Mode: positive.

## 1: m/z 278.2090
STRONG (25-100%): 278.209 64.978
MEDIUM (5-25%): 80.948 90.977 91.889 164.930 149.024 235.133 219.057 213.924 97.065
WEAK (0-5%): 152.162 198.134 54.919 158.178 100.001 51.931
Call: Best ion formula, uncertain: C15H29NNaO2+. This ion alone may not settle the call. It comes off at 350 s.

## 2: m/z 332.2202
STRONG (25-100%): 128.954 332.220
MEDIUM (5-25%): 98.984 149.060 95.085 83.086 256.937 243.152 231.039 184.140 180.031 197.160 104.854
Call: Composition C18H31NNaO3+; not identified further. This ion alone may not settle the call. It comes off at 352 s.

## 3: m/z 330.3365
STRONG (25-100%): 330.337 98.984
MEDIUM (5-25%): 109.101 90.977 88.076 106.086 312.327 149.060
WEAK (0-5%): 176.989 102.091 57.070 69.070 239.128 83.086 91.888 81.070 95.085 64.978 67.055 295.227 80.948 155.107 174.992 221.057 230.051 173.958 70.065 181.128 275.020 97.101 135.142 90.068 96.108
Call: Likely formula C20H40O2 ([M+NH4]+, ion C20H44NO2+). It comes off at 349 s.

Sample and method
Mass spectrometer: Q Exactive
Study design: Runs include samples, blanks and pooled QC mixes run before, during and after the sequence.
Data set: Laboratory UC Berkeley Metabolomics
Tags: metabolomics, LC/MS
MassIVE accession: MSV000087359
